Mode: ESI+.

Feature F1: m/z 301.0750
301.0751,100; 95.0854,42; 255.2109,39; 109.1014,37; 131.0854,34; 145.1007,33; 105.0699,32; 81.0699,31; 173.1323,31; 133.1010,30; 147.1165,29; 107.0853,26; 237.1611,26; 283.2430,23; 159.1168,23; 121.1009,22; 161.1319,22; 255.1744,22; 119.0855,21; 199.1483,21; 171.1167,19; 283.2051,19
Ion formula probably C18H15NaOP+. This ion alone may not settle the call. Elutes at 4.8 min.

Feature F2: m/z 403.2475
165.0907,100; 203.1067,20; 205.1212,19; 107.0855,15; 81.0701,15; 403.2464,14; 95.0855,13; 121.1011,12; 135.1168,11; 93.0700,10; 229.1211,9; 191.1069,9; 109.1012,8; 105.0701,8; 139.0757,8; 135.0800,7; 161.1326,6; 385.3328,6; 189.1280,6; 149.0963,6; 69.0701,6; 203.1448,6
Ion C24H35O5+, likely [M+H]+ of C24H34O5; structure open. Estimated probability 0.74. Elutes at 5.3 min.
Peak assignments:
69.0701 C5H9+
81.0701 C6H9+
93.0700 C7H9+
95.0855 C7H11+
105.0701 C8H9+
107.0855 C8H11+
109.1012 C8H13+
135.0800 C9H11O+
135.1168 C10H15+
139.0757 C8H11O2+
149.0963 C10H13O+
161.1326 C12H17+
165.0907 C10H13O2+
189.1280 C13H17O+
191.1069 C12H15O2+
203.1067 C13H15O2+
403.2464 C24H35O5+ precursor

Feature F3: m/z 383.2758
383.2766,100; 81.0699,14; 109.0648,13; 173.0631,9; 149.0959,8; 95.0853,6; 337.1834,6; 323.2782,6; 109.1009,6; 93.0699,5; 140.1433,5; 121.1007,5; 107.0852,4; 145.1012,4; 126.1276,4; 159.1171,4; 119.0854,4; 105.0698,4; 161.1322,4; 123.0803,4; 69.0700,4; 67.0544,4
Low-mass fragments fit 161.1322 C12H17+, 159.1171 C12H15+, 149.0959 C10H13O+, 145.1012 C11H13+, 140.1433 C9H18N+, 126.1276 C8H16N+, 123.0803 C8H11O+, 119.0854 C9H11+, 109.1009 C8H13+, 109.0648 C7H9O+, 107.0852 C8H11+, 105.0698 C8H9+, 95.0853 C7H11+, 93.0699 C7H9+, 81.0699 C6H9+, 69.0700 C5H9+, 67.0544 C5H7+. Elutes at 5.3 min.

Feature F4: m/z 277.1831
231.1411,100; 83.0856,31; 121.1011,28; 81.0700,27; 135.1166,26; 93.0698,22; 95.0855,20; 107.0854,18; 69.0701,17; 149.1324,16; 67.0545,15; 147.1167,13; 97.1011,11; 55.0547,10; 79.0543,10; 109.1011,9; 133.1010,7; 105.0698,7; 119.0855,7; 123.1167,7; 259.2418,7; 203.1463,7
Ion C14H29O3S+, likely [M+H]+ of C14H28O3S; structure open. Estimated probability 0.78. Elutes at 5.2 min.
Peak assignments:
55.0547 C4H7+
67.0545 C5H7+
69.0701 C5H9+
79.0543 C6H7+ (loss of C8H22O3S)
81.0700 C6H9+ (loss of C8H20O3S)
83.0856 C6H11+ (loss of C8H18O3S)
93.0698 C7H9+ (loss of C7H20O3S)
95.0855 C7H11+ (loss of C7H18O3S)
97.1011 C7H13+ (loss of C7H16O3S)
105.0698 C8H9+ (loss of C6H20O3S)
107.0854 C8H11+ (loss of C6H18O3S)
109.1011 C8H13+ (loss of C6H16O3S)
119.0855 C9H11+ (loss of C5H18O3S)
123.1167 C9H15+ (loss of C5H14O3S)
133.1010 C10H13+ (loss of C4H16O3S)
135.1166 C10H15+ (loss of C4H14O3S)
147.1167 C11H15+ (loss of C3H14O3S)
149.1324 C11H17+ (loss of C3H12O3S)
203.1463 C11H23OS+ (loss of C3H6O2)
231.1411 C12H23O2S+ (loss of C2H6O)

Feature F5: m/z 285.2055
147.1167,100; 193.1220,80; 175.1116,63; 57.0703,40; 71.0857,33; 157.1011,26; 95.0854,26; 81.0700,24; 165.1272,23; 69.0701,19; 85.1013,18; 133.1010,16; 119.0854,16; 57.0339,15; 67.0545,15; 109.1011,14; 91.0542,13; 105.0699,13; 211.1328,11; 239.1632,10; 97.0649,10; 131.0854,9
Ion C16H29O4+, likely [M+H]+ of C16H28O4; structure open. Estimated probability 0.78. Elutes at 5.4 min.
Candidates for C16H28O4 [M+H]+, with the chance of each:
CCOC(=O)C=CCCCCCCCCC(=O)OCC (in silico) (15%)
diethyl 6-methylideneundecanedioate, C=C(CCCCC(=O)OCC)CCCCC(=O)OCC (8%)
something else (77%)
Peak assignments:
57.0339 C3H5O+
57.0703 C4H9+
67.0545 C5H7+
69.0701 C5H9+
71.0857 C5H11+
81.0700 C6H9+
85.1013 C6H13+
91.0542 C7H7+ (loss of C9H22O4)
95.0854 C7H11+ (loss of C9H18O4)
97.0649 C6H9O+ (loss of C10H20O3)
105.0699 C8H9+ (loss of C8H20O4)
109.1011 C8H13+ (loss of C8H16O4)
119.0854 C9H11+ (loss of C7H18O4)
131.0854 C10H11+ (loss of C6H18O4)
133.1010 C10H13+ (loss of C6H16O4)
147.1167 C11H15+ (loss of C5H14O4)
165.1272 C11H17O+ (loss of C5H12O3)
211.1328 C12H19O3+ (loss of C4H10O)
239.1632 C14H23O3+ (loss of C2H6O)

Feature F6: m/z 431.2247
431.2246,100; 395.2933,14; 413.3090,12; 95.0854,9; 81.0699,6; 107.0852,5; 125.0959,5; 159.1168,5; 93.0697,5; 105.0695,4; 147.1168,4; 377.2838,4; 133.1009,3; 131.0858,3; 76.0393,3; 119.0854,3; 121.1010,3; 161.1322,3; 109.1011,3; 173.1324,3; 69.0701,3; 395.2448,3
Low-mass fragments fit 173.1324 C13H17+, 161.1322 C12H17+, 159.1168 C12H15+, 147.1168 C11H15+, 133.1009 C10H13+, 131.0858 C10H11+, 125.0959 C8H13O+, 119.0854 C9H11+, 109.1011 C8H13+, 107.0852 C8H11+, 105.0695 C8H9+, 95.0854 C7H11+, 93.0697 C7H9+, 81.0699 C6H9+, 76.0393 C2H6NO2+, 69.0701 C5H9+. Elutes at 4.8 min.

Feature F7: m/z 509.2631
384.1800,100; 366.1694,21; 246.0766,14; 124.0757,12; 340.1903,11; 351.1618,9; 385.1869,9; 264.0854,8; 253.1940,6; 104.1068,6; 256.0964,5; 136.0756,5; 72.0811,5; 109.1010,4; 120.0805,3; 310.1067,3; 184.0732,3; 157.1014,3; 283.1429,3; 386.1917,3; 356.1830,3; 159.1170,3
Low-mass fragments fit 124.0757 C7H10NO+, 104.1068 C5H14NO+. Elutes at 5.0 min.

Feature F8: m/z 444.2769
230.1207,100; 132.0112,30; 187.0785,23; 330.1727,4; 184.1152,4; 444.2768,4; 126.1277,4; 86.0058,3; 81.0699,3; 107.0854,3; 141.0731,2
Candidate ion formulas, none certain: C23H42NO5S+ (100% of fragment height). If right, neutral C23H41NO5S, [M+H]+. Assuming C23H42NO5S+: assigned ions: 330.1727 C16H28NO4S+, 230.1207 C11H20NO2S+, 187.0785 C9H15O2S+, 184.1152 C10H18NS+, 132.0112 C4H6NO2S+. Elutes at 5.4 min.

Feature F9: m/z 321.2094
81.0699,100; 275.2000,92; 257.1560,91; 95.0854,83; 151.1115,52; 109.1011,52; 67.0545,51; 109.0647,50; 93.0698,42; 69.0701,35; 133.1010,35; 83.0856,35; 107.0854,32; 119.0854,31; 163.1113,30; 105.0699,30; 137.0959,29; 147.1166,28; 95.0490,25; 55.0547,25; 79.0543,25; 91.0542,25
Low-mass fragments fit 147.1166 C11H15+, 133.1010 C10H13+, 119.0854 C9H11+, 109.1011 C8H13+, 109.0647 C7H9O+, 107.0854 C8H11+, 105.0699 C8H9+, 95.0854 C7H11+, 95.0490 C6H7O+, 93.0698 C7H9+, 91.0542 C7H7+, 83.0856 C6H11+, 81.0699 C6H9+, 79.0543 C6H7+, 69.0701 C5H9+, 67.0545 C5H7+, 55.0547 C4H7+. Often a marker: 91.0542 (benzyl or tropylium); isomers are possible. Elutes at 4.7 min.

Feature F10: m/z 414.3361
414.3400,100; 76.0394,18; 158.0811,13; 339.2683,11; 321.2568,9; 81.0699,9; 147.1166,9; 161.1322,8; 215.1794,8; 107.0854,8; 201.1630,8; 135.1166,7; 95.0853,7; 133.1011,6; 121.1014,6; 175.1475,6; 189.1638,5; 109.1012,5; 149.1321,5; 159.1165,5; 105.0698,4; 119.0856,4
Low-mass fragments fit 161.1322 C12H17+, 159.1165 C12H15+, 158.0811 C7H12NO3+, 149.1321 C11H17+, 147.1166 C11H15+, 135.1166 C10H15+, 133.1011 C10H13+, 119.0856 C9H11+, 109.1012 C8H13+, 107.0854 C8H11+, 105.0698 C8H9+, 95.0853 C7H11+, 81.0699 C6H9+, 76.0394 C2H6NO2+. Elutes at 5.1 min.

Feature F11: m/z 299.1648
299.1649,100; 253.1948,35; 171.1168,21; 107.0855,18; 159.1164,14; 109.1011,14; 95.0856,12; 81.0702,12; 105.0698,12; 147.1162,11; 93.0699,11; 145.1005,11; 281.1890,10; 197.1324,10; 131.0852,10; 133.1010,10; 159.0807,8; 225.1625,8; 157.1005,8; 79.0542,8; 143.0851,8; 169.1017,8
Ion formula probably C19H23O3+. This scan alone may not settle the call. Estimated probability 0.87. Elutes at 4.8 min.
Candidates, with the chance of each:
androsta-1,4-diene-3,11,17-trione, CC12C=CC(=O)C=C1CCC1C2C(=O)CC2(C)C(=O)CCC12 as [M+H]+ (15%)
CC12CCC3C(C=CC4=CC(=O)C=CC43C)C1CCC(=O)O2 as [M+H]+ (12%)
CC12CCC3(O)C(CCC4=CC(=O)C=CC43C)C1CCC(=O)O2 as [M+H-H2O]+ (5%)
CC12CCC3C(C=CC4=CC(=O)C=CC43C)C1CC(=O)OC2 as [M+H]+ (4%)
CC12CCC3C(CCC4=CC(=O)C=CC43C)C1C(O)CC(=O)O2 as [M+H-H2O]+ (4%)
something else (60%)
Peak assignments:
79.0542 C6H7+
81.0702 C6H9+
93.0699 C7H9+
95.0856 C7H11+
105.0698 C8H9+ (loss of C11H14O3)
107.0855 C8H11+ (loss of C11H12O3)
109.1011 C8H13+ (loss of C11H10O3)
131.0852 C10H11+ (loss of C9H12O3)
133.1010 C10H13+ (loss of C9H10O3)
143.0851 C11H11+ (loss of C8H12O3)
145.1005 C11H13+ (loss of C8H10O3)
147.1162 C11H15+ (loss of C8H8O3)
157.1005 C12H13+ (loss of C7H10O3)
159.0807 C11H11O+ (loss of C8H12O2)
159.1164 C12H15+ (loss of C7H8O3)
169.1017 C13H13+ (loss of C6H10O3)
171.1168 C13H15+ (loss of C6H8O3)
197.1324 C15H17+ (loss of C4H6O3)
299.1649 C19H23O3+ precursor

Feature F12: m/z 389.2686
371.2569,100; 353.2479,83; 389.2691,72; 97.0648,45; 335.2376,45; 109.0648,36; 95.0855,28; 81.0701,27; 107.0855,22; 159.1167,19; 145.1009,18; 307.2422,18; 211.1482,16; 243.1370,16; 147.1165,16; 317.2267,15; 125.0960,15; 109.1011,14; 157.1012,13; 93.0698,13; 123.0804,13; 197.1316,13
[M+H]+ of C24H36O4; probably 7alpha-hydroxy-3-oxochol-4-en-24-oate, CC(CCC(=O)O)C1CCC2C3C(O)CC4=CC(=O)CCC4(C)C3CCC12C or a near isomer. Estimated probability 0.78. Elutes at 5.3 min.
Candidates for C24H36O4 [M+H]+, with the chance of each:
7alpha-hydroxy-3-oxochol-4-en-24-oate, CC(CCC(=O)O)C1CCC2C3C(O)CC4=CC(=O)CCC4(C)C3CCC12C (42%)
6beta-Hydroxy-3-oxochol-4-en-24-oic Acid, CC(CCC(=O)O)C1CCC2C3CC(O)C4=CC(=O)CCC4(C)C3CCC12C (5%)
CC(CCC(=O)O)C1CCC2C3CCC4=CC(=O)CCC4(C)C3(O)CCC12C (4%)
something else (49%)
Peak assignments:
81.0701 C6H9+
93.0698 C7H9+
95.0855 C7H11+
97.0648 C6H9O+
107.0855 C8H11+
109.0648 C7H9O+
109.1011 C8H13+
123.0804 C8H11O+
125.0960 C8H13O+
145.1009 C11H13+
147.1165 C11H15+
157.1012 C12H13+
159.1167 C12H15+
197.1316 C15H17+ (loss of C9H20O4)
211.1482 C16H19+ (loss of C8H18O4)
243.1370 C16H19O2+ (loss of C8H18O2)
307.2422 C23H31+ (loss of CH6O4)
317.2267 C24H29+ (loss of H8O4)
335.2376 C24H31O+ (loss of 3 H2O)
353.2479 C24H33O2+ (loss of 2 H2O)
371.2569 C24H35O3+ (loss of H2O)
389.2691 C24H37O4+ precursor

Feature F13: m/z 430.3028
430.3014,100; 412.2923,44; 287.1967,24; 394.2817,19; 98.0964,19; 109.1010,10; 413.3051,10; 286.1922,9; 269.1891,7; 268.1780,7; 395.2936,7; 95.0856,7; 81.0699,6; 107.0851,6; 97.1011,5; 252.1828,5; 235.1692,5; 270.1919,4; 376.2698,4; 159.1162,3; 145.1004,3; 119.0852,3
Composition C27H41O4+; not identified further. The selected precursor is its M+1 isotope peak. Elutes at 5.3 min.

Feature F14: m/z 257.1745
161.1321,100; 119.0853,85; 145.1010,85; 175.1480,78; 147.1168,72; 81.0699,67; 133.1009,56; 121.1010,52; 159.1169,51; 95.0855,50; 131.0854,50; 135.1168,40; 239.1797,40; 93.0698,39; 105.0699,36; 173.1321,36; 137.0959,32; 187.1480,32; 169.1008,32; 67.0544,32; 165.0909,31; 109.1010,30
Ion formula probably C14H25O4+. Estimated probability 0.80. Elutes at 4.8 min.
Peak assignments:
67.0544 C5H7+ (loss of C9H18O4)
81.0699 C6H9+ (loss of C8H16O4)
93.0698 C7H9+ (loss of C7H16O4)
95.0855 C7H11+ (loss of C7H14O4)
105.0699 C8H9+ (loss of C6H16O4)
109.1010 C8H13+ (loss of C6H12O4)
119.0853 C9H11+ (loss of C5H14O4)
131.0854 C10H11+ (loss of C4H14O4)
133.1009 C10H13+ (loss of C4H12O4)
135.1168 C10H15+ (loss of C4H10O4)
137.0959 C9H13O+ (loss of C5H12O3)
145.1010 C11H13+ (loss of C3H12O4)
147.1168 C11H15+ (loss of C3H10O4)
159.1169 C12H15+ (loss of C2H10O4)
161.1321 C12H17+ (loss of C2H8O4)
169.1008 C13H13+ (loss of CH12O4)
173.1321 C13H17+ (loss of CH8O4)
175.1480 C13H19+ (loss of CH6O4)

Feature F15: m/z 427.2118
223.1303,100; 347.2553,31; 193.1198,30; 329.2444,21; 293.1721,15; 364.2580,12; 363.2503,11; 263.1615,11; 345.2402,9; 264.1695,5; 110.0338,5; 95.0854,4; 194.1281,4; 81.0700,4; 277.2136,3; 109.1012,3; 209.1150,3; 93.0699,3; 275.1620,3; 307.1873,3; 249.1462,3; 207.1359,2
Ion formula probably C25H31O6+. This scan alone may not settle the call. Much of the strong signal is not assigned to this ion. Elutes at 5.4 min.

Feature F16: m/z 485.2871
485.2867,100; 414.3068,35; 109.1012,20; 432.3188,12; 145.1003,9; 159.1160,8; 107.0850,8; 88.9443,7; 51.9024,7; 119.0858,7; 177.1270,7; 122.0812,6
Ion formula probably C27H42NaO6+. This ion alone may not settle the call. Elutes at 5.0 min.

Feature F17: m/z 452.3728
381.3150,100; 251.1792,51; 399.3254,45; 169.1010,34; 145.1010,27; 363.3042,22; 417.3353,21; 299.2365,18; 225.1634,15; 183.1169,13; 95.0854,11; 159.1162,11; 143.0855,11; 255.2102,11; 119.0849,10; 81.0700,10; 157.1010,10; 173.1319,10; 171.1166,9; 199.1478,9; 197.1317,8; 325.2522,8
Ion C27H50NO4+, likely [M+NH4]+ of C27H46O4; structure open. Estimated probability 0.88. Elutes at 4.9 min.
Candidates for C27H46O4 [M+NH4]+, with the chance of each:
CC(CO)CCCC(C)C1CCC2C3C(O)C=C4CC(O)CCC4(C)C3CC(O)C12C (8%)
5-Cholestene-3beta,7alpha,12alpha,25-tetrol, CC(CCCC(C)(C)O)C1CCC2C3C(O)C=C4CC(O)CCC4(C)C3CC(O)C12C (5%)
something else (87%)
Peak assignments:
81.0700 C6H9+
95.0854 C7H11+
119.0849 C9H11+
143.0855 C11H11+
145.1010 C11H13+
157.1010 C12H13+
159.1162 C12H15+
169.1010 C13H13+
171.1166 C13H15+
173.1319 C13H17+
183.1169 C14H15+
197.1317 C15H17+
199.1478 C15H19+
225.1634 C17H21+
363.3042 C27H39+ (loss of H11NO4)
381.3150 C27H41O+ (loss of H9NO3)
399.3254 C27H43O2+ (loss of 2 H2O + NH3)
417.3353 C27H45O3+ (loss of H2O + NH3)

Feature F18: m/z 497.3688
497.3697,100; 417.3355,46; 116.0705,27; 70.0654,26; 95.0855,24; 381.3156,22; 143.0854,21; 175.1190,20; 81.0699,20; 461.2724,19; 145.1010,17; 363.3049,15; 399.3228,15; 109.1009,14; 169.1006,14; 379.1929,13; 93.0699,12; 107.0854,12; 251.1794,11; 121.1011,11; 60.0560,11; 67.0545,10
Ion formula probably C26H49N4O5+. Estimated probability 0.67. Elutes at 4.9 min.
Peak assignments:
67.0545 C5H7+
70.0654 C4H8N+
81.0699 C6H9+
93.0699 C7H9+
95.0855 C7H11+
107.0854 C8H11+
109.1009 C8H13+
116.0705 C5H10NO2+
143.0854 C11H11+
145.1010 C11H13+
169.1006 C13H13+
175.1190 C6H15N4O2+
251.1794 C19H23+
399.3228 C22H43N2O4+ (loss of C4H6N2O)
417.3355 C25H43N3O2+•
497.3697 C26H49N4O5+ precursor

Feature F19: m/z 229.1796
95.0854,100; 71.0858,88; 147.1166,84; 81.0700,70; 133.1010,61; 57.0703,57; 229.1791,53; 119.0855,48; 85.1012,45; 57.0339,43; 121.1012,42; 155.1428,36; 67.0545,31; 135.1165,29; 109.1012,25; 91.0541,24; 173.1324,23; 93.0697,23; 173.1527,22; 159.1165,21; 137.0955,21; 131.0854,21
Low-mass fragments fit 155.1428 C10H19O+, 109.1012 C8H13+, 95.0854 C7H11+, 85.1012 C6H13+, 81.0700 C6H9+, 71.0858 C5H11+, 67.0545 C5H7+, 57.0703 C4H9+, 57.0339 C3H5O+. Elutes at 4.8 min.

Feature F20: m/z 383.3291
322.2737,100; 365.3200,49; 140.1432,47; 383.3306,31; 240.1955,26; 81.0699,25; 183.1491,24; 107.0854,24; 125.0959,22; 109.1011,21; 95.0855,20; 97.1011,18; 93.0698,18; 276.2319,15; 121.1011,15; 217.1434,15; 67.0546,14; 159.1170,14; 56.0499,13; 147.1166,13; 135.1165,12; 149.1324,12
Composition C27H43O+; not identified further. This scan alone may not settle the call. Estimated probability 0.93. Elutes at 5.1 min.
Candidates, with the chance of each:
CC(C=CC=C(C)C1CCC2C3CCC4CCCCC4(C)C3CCC12C)=CO as [M+H]+ (6%)
CC(C)C(=O)CCC(C)C1CCC2C3=CCC4CC(O)CCC4(C)C3CCC21C as [M+H-H2O]+ (4%)
24S,25-dihydroxycholesterol, CC(CCC(O)C(C)(C)O)C1CCC2C3CC=C4CC(O)CCC4(C)C3CCC12C as [M+H-2H2O]+ (4%)
zymosterone, CC(C)=CCCC(C)C1CCC2C3=C(CCC21C)C1(C)CCC(=O)CC1CC3 as [M+H]+ (4%)
something else (82%)
Peak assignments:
67.0546 C5H7+
81.0699 C6H9+
93.0698 C7H9+
95.0855 C7H11+
97.1011 C7H13+
107.0854 C8H11+
109.1011 C8H13+
125.0959 C8H13O+
135.1165 C10H15+
147.1166 C11H15+
149.1324 C11H17+
159.1170 C12H15+
365.3200 C27H41+ (loss of H2O)
383.3306 C27H43O+ precursor

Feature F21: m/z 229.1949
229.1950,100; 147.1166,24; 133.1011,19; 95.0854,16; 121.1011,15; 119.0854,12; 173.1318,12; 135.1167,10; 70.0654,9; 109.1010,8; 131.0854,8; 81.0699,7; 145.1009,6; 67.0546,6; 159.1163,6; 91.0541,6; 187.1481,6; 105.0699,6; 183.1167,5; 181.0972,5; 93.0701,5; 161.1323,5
Losses from the precursor: C3H6 to 187.1481, C4H8 to 173.1318, C5H8 to 161.1323. Low-mass fragments fit 173.1318 C13H17+, 161.1323 C12H17+, 159.1163 C12H15+, 147.1166 C11H15+, 145.1009 C11H13+, 135.1167 C10H15+, 133.1011 C10H13+, 131.0854 C10H11+, 119.0854 C9H11+, 109.1010 C8H13+, 105.0699 C8H9+, 95.0854 C7H11+, 93.0701 C7H9+, 91.0541 C7H7+, 81.0699 C6H9+, 67.0546 C5H7+. Often a marker: 91.0541 (benzyl or tropylium); isomers are possible. Elutes at 4.8 min.

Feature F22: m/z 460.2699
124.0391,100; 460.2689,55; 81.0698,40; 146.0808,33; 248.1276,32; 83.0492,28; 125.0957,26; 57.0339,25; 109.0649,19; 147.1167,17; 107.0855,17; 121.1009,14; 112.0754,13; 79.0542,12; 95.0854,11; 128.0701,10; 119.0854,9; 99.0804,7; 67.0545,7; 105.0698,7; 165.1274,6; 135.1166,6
Candidate ion formulas, none certain: C26H38NO6+ (100% of fragment height). Assuming C26H38NO6+: assigned ions: 248.1276 C14H18NO3+, 165.1274 C11H17O+, 147.1167 C11H15+, 146.0808 C6H12NO3+, 135.1166 C10H15+, 128.0701 C6H10NO2+, 125.0957 C8H13O+, 124.0391 C6H6NO2+, 119.0854 C9H11+, 112.0754 C6H10NO+, 109.0649 C7H9O+, 107.0855 C8H11+, 105.0698 C8H9+, 99.0804 C6H11O+, 95.0854 C7H11+, 83.0492 C5H7O+, 81.0698 C6H9+, 79.0542 C6H7+, 67.0545 C5H7+, 57.0339 C3H5O+. Elutes at 4.6 min.

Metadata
Source given for the study: environmental samples
MS platform: Q Exactive
Preparation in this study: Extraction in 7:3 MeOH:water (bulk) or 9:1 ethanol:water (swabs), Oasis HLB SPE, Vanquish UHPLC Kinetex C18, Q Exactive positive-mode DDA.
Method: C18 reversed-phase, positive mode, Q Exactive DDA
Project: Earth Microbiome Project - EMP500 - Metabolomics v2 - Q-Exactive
